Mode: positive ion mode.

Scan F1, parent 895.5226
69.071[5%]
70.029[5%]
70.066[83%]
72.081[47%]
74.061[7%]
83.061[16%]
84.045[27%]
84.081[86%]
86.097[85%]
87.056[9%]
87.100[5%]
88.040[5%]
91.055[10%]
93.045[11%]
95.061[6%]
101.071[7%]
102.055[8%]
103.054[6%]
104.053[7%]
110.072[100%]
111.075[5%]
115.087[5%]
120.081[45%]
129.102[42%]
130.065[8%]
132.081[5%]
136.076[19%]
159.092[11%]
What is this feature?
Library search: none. No confident formula. Low-mass fragments fit 159.092 C10H11N2+, 130.065 C9H8N+, 120.081 C8H10N+, 110.072 C5H8N3+, 103.054 C8H7+, 102.055 C4H8NO2+, 101.071 C4H9N2O+, 95.061 C5H7N2+, 93.045 C5H5N2+, 91.055 C7H7+, 87.056 C3H7N2O+, 86.097 C5H12N+, 84.081 C5H10N+, 84.045 C4H6NO+, 83.061 C4H7N2+, 74.061 C3H8NO+, 72.081 C4H10N+, 70.066 C4H8N+, 69.071 C5H9+. Often a marker: 120.081 (phenylalanine immonium), 110.072 (histidine immonium), 84.081 (lysine or pipecolate immonium); isomers are possible. RT = 2.5 min

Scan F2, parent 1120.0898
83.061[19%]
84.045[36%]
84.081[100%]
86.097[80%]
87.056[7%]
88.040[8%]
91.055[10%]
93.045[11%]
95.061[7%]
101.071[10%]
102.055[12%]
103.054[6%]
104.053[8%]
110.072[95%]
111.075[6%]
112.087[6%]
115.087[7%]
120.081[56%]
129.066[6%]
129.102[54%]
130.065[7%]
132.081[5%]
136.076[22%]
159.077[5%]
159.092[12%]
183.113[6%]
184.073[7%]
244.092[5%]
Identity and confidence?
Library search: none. No confident formula. Low-mass fragments fit 159.092 C10H11N2+, 159.077 C6H11N2O3+, 132.081 C9H10N+, 130.065 C9H8N+, 129.066 C5H9N2O2+, 120.081 C8H10N+, 115.087 C5H11N2O+, 110.072 C5H8N3+, 103.054 C8H7+, 102.055 C4H8NO2+, 101.071 C4H9N2O+, 95.061 C5H7N2+, 93.045 C5H5N2+, 91.055 C7H7+, 88.040 C3H6NO2+, 87.056 C3H7N2O+, 86.097 C5H12N+, 84.081 C5H10N+, 84.045 C4H6NO+, 83.061 C4H7N2+. Often a marker: 120.081 (phenylalanine immonium), 110.072 (histidine immonium), 84.081 (lysine or pipecolate immonium); isomers are possible. RT = 2.6 min

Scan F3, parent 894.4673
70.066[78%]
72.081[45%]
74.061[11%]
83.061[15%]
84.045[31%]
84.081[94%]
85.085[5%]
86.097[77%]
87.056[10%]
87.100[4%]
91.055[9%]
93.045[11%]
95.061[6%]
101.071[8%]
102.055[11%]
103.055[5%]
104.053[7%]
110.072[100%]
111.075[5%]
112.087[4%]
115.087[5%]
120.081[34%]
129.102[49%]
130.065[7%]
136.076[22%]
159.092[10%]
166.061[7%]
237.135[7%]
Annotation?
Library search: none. No confident formula. Low-mass fragments fit 159.092 C10H11N2+, 130.065 C9H8N+, 120.081 C8H10N+, 115.087 C5H11N2O+, 102.055 C4H8NO2+, 101.071 C4H9N2O+, 95.061 C5H7N2+, 93.045 C5H5N2+, 91.055 C7H7+, 87.056 C3H7N2O+, 86.097 C5H12N+, 84.081 C5H10N+, 84.045 C4H6NO+, 83.061 C4H7N2+, 74.061 C3H8NO+, 72.081 C4H10N+, 70.066 C4H8N+. Often a marker: 120.081 (phenylalanine immonium), 86.097 (leucine or isoleucine immonium), 84.081 (lysine or pipecolate immonium); isomers are possible. RT = 2.5 min

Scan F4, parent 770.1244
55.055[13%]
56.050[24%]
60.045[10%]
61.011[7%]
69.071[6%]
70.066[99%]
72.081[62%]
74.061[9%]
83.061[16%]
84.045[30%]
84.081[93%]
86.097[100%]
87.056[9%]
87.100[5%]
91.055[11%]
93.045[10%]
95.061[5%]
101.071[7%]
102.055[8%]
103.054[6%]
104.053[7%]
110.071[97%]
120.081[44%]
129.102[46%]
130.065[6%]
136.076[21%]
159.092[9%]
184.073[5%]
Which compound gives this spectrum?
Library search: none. No confident formula. Low-mass fragments fit 159.092 C10H11N2+, 130.065 C9H8N+, 120.081 C8H10N+, 110.071 C5H8N3+, 103.054 C8H7+, 102.055 C4H8NO2+, 101.071 C4H9N2O+, 93.045 C5H5N2+, 91.055 C7H7+, 87.056 C3H7N2O+, 86.097 C5H12N+, 84.081 C5H10N+, 84.045 C4H6NO+, 83.061 C4H7N2+, 74.061 C3H8NO+, 72.081 C4H10N+, 70.066 C4H8N+, 69.071 C5H9+, 60.045 C2H6NO+, 56.050 C3H6N+, 55.055 C4H7+. Often a marker: 120.081 (phenylalanine immonium), 110.071 (histidine immonium), 84.081 (lysine or pipecolate immonium); isomers are possible. RT = 2.6 min

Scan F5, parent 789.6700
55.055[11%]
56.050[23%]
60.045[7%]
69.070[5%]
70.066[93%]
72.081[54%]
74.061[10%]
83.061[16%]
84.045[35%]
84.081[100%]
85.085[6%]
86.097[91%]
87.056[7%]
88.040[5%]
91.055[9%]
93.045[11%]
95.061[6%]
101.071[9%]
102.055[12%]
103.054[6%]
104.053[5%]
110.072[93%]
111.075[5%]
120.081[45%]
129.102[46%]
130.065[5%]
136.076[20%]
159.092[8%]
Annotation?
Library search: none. No confident formula. Low-mass fragments fit 159.092 C10H11N2+, 130.065 C9H8N+, 120.081 C8H10N+, 110.072 C5H8N3+, 103.054 C8H7+, 102.055 C4H8NO2+, 101.071 C4H9N2O+, 95.061 C5H7N2+, 93.045 C5H5N2+, 91.055 C7H7+, 88.040 C3H6NO2+, 87.056 C3H7N2O+, 86.097 C5H12N+, 84.081 C5H10N+, 84.045 C4H6NO+, 83.061 C4H7N2+, 74.061 C3H8NO+, 72.081 C4H10N+, 70.066 C4H8N+, 69.070 C5H9+, 60.045 C2H6NO+, 56.050 C3H6N+, 55.055 C4H7+. Often a marker: 120.081 (phenylalanine immonium), 110.072 (histidine immonium), 86.097 (leucine or isoleucine immonium); isomers are possible. RT = 2.4 min

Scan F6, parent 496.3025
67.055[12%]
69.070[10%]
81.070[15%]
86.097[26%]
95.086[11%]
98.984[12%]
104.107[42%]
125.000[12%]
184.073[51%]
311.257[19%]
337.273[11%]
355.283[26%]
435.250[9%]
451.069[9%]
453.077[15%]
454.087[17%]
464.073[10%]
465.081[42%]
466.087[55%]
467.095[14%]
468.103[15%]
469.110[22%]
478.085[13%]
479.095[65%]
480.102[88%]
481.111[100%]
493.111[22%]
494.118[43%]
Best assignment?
Tentative composition C23H47NO8P+. RT = 2.8 min

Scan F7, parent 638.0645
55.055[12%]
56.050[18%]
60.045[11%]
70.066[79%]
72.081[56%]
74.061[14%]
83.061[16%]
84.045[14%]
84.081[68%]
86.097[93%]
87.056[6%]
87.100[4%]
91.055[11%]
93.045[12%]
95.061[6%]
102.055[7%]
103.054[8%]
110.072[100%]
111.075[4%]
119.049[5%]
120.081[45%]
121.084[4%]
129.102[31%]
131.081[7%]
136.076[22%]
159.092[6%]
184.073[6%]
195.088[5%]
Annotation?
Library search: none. No confident formula. Low-mass fragments fit 159.092 C10H11N2+, 131.081 C5H11N2O2+, 120.081 C8H10N+, 110.072 C5H8N3+, 103.054 C8H7+, 102.055 C4H8NO2+, 95.061 C5H7N2+, 93.045 C5H5N2+, 91.055 C7H7+, 87.056 C3H7N2O+, 86.097 C5H12N+, 84.081 C5H10N+, 84.045 C4H6NO+, 83.061 C4H7N2+, 74.061 C3H8NO+, 72.081 C4H10N+, 70.066 C4H8N+, 60.045 C2H6NO+, 56.050 C3H6N+, 55.055 C4H7+. Often a marker: 120.081 (phenylalanine immonium), 110.072 (histidine immonium), 84.081 (lysine or pipecolate immonium); isomers are possible. RT = 2.5 min

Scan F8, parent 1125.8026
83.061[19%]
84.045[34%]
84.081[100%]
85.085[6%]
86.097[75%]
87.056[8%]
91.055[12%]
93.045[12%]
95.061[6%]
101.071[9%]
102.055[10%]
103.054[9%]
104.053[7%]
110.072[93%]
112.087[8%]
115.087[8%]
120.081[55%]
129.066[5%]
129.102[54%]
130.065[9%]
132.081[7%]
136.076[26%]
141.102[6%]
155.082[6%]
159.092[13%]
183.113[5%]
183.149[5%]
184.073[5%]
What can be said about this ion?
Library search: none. No confident formula. Low-mass fragments fit 159.092 C10H11N2+, 132.081 C9H10N+, 130.065 C9H8N+, 129.066 C5H9N2O2+, 120.081 C8H10N+, 115.087 C5H11N2O+, 103.054 C8H7+, 102.055 C4H8NO2+, 101.071 C4H9N2O+, 95.061 C5H7N2+, 93.045 C5H5N2+, 91.055 C7H7+, 87.056 C3H7N2O+, 86.097 C5H12N+, 84.081 C5H10N+, 84.045 C4H6NO+, 83.061 C4H7N2+. Often a marker: 120.081 (phenylalanine immonium), 84.081 (lysine or pipecolate immonium), 84.045 (glutamate or glutamine fragment); isomers are possible. RT = 2.5 min

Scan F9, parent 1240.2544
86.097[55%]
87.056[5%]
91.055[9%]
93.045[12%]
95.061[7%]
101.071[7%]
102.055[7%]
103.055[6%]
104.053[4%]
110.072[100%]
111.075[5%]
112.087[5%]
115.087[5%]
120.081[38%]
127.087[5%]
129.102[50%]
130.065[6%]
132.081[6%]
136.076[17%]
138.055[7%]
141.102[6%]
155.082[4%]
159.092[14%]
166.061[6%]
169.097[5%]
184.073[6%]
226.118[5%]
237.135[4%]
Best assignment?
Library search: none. No confident formula. Low-mass fragments fit 159.092 C10H11N2+, 132.081 C9H10N+, 130.065 C9H8N+, 120.081 C8H10N+, 115.087 C5H11N2O+, 112.087 C5H10N3+, 103.055 C8H7+, 102.055 C4H8NO2+, 101.071 C4H9N2O+, 95.061 C5H7N2+, 93.045 C5H5N2+, 91.055 C7H7+, 86.097 C5H12N+. Often a marker: 120.081 (phenylalanine immonium); isomers are possible. RT = 2.5 min

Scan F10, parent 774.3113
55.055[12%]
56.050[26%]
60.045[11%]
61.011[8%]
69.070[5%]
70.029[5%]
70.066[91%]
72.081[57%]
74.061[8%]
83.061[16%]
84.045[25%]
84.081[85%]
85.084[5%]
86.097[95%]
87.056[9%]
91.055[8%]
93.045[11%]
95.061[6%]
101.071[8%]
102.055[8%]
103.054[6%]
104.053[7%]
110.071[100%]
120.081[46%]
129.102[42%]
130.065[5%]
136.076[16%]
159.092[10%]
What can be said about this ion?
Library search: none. No confident formula. Low-mass fragments fit 159.092 C10H11N2+, 130.065 C9H8N+, 120.081 C8H10N+, 110.071 C5H8N3+, 103.054 C8H7+, 102.055 C4H8NO2+, 101.071 C4H9N2O+, 95.061 C5H7N2+, 93.045 C5H5N2+, 91.055 C7H7+, 87.056 C3H7N2O+, 86.097 C5H12N+, 84.081 C5H10N+, 84.045 C4H6NO+, 83.061 C4H7N2+, 74.061 C3H8NO+, 72.081 C4H10N+, 70.066 C4H8N+, 70.029 C3H4NO+, 69.070 C5H9+, 60.045 C2H6NO+, 56.050 C3H6N+, 55.055 C4H7+. Often a marker: 120.081 (phenylalanine immonium), 110.071 (histidine immonium), 86.097 (leucine or isoleucine immonium); isomers are possible. RT = 2.5 min

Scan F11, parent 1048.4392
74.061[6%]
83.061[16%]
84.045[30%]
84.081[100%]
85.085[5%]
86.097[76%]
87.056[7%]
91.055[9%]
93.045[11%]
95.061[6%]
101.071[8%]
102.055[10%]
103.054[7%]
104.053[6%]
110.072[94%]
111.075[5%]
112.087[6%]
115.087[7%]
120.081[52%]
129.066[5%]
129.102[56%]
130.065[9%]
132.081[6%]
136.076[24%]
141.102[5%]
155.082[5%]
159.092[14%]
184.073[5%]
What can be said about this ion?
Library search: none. No confident formula. Low-mass fragments fit 159.092 C10H11N2+, 132.081 C9H10N+, 130.065 C9H8N+, 120.081 C8H10N+, 115.087 C5H11N2O+, 112.087 C5H10N3+, 110.072 C5H8N3+, 103.054 C8H7+, 102.055 C4H8NO2+, 101.071 C4H9N2O+, 95.061 C5H7N2+, 93.045 C5H5N2+, 91.055 C7H7+, 87.056 C3H7N2O+, 86.097 C5H12N+, 84.081 C5H10N+, 84.045 C4H6NO+, 83.061 C4H7N2+, 74.061 C3H8NO+. Often a marker: 120.081 (phenylalanine immonium), 110.072 (histidine immonium), 84.081 (lysine or pipecolate immonium); isomers are possible. RT = 2.5 min

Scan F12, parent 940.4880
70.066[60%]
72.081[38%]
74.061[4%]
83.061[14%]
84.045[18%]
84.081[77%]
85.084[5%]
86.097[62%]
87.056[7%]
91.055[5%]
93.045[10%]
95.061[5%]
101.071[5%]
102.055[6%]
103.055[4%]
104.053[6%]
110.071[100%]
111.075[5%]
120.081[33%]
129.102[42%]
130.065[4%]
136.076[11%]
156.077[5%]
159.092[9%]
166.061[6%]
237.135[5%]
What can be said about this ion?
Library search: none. No confident formula. Low-mass fragments fit 159.092 C10H11N2+, 120.081 C8H10N+, 110.071 C5H8N3+, 102.055 C4H8NO2+, 101.071 C4H9N2O+, 93.045 C5H5N2+, 91.055 C7H7+, 87.056 C3H7N2O+, 86.097 C5H12N+, 84.081 C5H10N+, 84.045 C4H6NO+, 83.061 C4H7N2+, 72.081 C4H10N+, 70.066 C4H8N+. Often a marker: 120.081 (phenylalanine immonium), 110.071 (histidine immonium), 86.097 (leucine or isoleucine immonium); isomers are possible. RT = 2.5 min

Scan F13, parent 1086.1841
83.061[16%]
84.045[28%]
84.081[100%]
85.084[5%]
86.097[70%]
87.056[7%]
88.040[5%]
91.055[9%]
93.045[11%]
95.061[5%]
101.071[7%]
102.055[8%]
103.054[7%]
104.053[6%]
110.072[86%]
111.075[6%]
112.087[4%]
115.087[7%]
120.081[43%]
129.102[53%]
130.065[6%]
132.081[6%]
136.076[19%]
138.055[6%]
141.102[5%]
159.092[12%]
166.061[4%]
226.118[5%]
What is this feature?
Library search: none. No confident formula. Low-mass fragments fit 159.092 C10H11N2+, 132.081 C9H10N+, 130.065 C9H8N+, 120.081 C8H10N+, 115.087 C5H11N2O+, 110.072 C5H8N3+, 103.054 C8H7+, 102.055 C4H8NO2+, 101.071 C4H9N2O+, 95.061 C5H7N2+, 93.045 C5H5N2+, 91.055 C7H7+, 87.056 C3H7N2O+, 86.097 C5H12N+, 84.081 C5H10N+, 84.045 C4H6NO+, 83.061 C4H7N2+. Often a marker: 120.081 (phenylalanine immonium), 110.072 (histidine immonium), 84.081 (lysine or pipecolate immonium); isomers are possible. RT = 2.5 min

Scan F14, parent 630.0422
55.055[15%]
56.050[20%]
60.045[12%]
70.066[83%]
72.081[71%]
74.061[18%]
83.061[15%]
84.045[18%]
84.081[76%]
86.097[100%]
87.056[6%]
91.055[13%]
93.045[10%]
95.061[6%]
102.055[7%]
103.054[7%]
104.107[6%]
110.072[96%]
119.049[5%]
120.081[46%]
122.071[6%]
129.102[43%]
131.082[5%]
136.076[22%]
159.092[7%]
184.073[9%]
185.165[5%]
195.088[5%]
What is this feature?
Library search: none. No confident formula. Low-mass fragments fit 159.092 C10H11N2+, 131.082 C5H11N2O2+, 122.071 C6H8N3+, 120.081 C8H10N+, 104.107 C5H14NO+, 103.054 C8H7+, 102.055 C4H8NO2+, 95.061 C5H7N2+, 93.045 C5H5N2+, 91.055 C7H7+, 87.056 C3H7N2O+, 86.097 C5H12N+, 84.081 C5H10N+, 84.045 C4H6NO+, 83.061 C4H7N2+, 74.061 C3H8NO+, 72.081 C4H10N+, 70.066 C4H8N+, 60.045 C2H6NO+, 56.050 C3H6N+, 55.055 C4H7+. Often a marker: 120.081 (phenylalanine immonium), 84.081 (lysine or pipecolate immonium), 84.045 (glutamate or glutamine fragment); isomers are possible. RT = 2.4 min

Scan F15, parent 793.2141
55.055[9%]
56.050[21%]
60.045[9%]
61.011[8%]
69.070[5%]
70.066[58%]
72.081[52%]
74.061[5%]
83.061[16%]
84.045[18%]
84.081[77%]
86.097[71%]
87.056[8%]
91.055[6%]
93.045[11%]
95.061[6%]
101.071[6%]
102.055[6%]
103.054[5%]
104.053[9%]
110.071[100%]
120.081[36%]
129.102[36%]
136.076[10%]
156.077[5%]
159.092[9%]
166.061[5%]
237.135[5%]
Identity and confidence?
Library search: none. No confident formula. Low-mass fragments fit 159.092 C10H11N2+, 120.081 C8H10N+, 110.071 C5H8N3+, 103.054 C8H7+, 102.055 C4H8NO2+, 101.071 C4H9N2O+, 95.061 C5H7N2+, 93.045 C5H5N2+, 91.055 C7H7+, 87.056 C3H7N2O+, 86.097 C5H12N+, 84.081 C5H10N+, 84.045 C4H6NO+, 83.061 C4H7N2+, 72.081 C4H10N+, 70.066 C4H8N+, 69.070 C5H9+, 60.045 C2H6NO+, 56.050 C3H6N+, 55.055 C4H7+. Often a marker: 120.081 (phenylalanine immonium), 110.071 (histidine immonium), 86.097 (leucine or isoleucine immonium); isomers are possible. RT = 2.5 min

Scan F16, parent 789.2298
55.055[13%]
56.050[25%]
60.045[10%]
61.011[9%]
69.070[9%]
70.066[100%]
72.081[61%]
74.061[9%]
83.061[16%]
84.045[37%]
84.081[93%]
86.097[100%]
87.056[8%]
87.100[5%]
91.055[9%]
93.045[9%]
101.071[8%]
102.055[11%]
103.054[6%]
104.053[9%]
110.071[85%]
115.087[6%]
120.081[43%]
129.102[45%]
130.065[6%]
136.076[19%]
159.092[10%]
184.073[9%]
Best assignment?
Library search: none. No confident formula. Low-mass fragments fit 159.092 C10H11N2+, 130.065 C9H8N+, 120.081 C8H10N+, 115.087 C5H11N2O+, 110.071 C5H8N3+, 103.054 C8H7+, 102.055 C4H8NO2+, 101.071 C4H9N2O+, 93.045 C5H5N2+, 91.055 C7H7+, 87.056 C3H7N2O+, 86.097 C5H12N+, 84.081 C5H10N+, 84.045 C4H6NO+, 83.061 C4H7N2+, 74.061 C3H8NO+, 72.081 C4H10N+, 70.066 C4H8N+, 69.070 C5H9+, 60.045 C2H6NO+, 56.050 C3H6N+, 55.055 C4H7+. Often a marker: 120.081 (phenylalanine immonium), 110.071 (histidine immonium), 84.081 (lysine or pipecolate immonium); isomers are possible. RT = 2.6 min

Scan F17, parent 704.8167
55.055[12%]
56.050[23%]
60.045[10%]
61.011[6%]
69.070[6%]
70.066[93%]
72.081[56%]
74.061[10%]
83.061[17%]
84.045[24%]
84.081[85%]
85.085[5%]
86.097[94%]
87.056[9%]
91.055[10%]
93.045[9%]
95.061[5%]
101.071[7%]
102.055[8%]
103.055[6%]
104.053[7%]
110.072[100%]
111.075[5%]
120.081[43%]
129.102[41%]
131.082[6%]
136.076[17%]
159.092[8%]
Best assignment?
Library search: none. No confident formula. Low-mass fragments fit 159.092 C10H11N2+, 131.082 C5H11N2O2+, 120.081 C8H10N+, 110.072 C5H8N3+, 103.055 C8H7+, 102.055 C4H8NO2+, 101.071 C4H9N2O+, 95.061 C5H7N2+, 93.045 C5H5N2+, 91.055 C7H7+, 87.056 C3H7N2O+, 86.097 C5H12N+, 84.081 C5H10N+, 84.045 C4H6NO+, 83.061 C4H7N2+, 74.061 C3H8NO+, 72.081 C4H10N+, 70.066 C4H8N+, 69.070 C5H9+, 60.045 C2H6NO+, 56.050 C3H6N+, 55.055 C4H7+. Often a marker: 120.081 (phenylalanine immonium), 110.072 (histidine immonium), 86.097 (leucine or isoleucine immonium); isomers are possible. RT = 2.5 min

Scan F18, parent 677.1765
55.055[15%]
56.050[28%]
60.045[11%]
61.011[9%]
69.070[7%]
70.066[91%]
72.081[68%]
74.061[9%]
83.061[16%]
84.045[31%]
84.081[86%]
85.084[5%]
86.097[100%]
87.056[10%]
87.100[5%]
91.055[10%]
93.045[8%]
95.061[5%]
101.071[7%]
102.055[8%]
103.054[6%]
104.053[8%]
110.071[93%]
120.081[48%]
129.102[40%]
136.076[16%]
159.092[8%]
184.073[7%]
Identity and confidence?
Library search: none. Candidate ion formulas, none certain: C25H33N4O18+ (94% of fragment height). Low-mass fragments fit 159.092 C10H11N2+, 120.081 C8H10N+, 110.071 C5H8N3+, 103.054 C8H7+, 102.055 C4H8NO2+, 101.071 C4H9N2O+, 95.061 C5H7N2+, 93.045 C5H5N2+, 91.055 C7H7+, 87.056 C3H7N2O+, 86.097 C5H12N+, 84.081 C5H10N+, 84.045 C4H6NO+, 83.061 C4H7N2+, 74.061 C3H8NO+, 72.081 C4H10N+, 70.066 C4H8N+, 69.070 C5H9+, 60.045 C2H6NO+, 56.050 C3H6N+, 55.055 C4H7+. Often a marker: 120.081 (phenylalanine immonium), 110.071 (histidine immonium), 84.081 (lysine or pipecolate immonium); isomers are possible. RT = 2.6 min

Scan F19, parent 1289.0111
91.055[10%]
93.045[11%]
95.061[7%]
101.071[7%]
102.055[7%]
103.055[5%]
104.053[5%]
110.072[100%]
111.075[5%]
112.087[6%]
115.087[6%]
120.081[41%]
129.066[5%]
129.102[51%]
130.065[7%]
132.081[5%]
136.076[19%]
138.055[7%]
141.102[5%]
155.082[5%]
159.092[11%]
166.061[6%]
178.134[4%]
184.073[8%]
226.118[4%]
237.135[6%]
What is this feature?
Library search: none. No confident formula. Low-mass fragments fit 159.092 C10H11N2+, 132.081 C9H10N+, 130.065 C9H8N+, 129.066 C5H9N2O2+, 120.081 C8H10N+, 115.087 C5H11N2O+, 103.055 C8H7+, 102.055 C4H8NO2+, 101.071 C4H9N2O+, 95.061 C5H7N2+, 93.045 C5H5N2+, 91.055 C7H7+. Often a marker: 120.081 (phenylalanine immonium); isomers are possible. RT = 2.6 min

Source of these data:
Organism: Golden Syrian hamster
Acquired on: Q Exactive Plus
Health: infected with Leishmania donovani
Method: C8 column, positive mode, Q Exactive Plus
Treatment: no antibiotics
Material: spleen
Data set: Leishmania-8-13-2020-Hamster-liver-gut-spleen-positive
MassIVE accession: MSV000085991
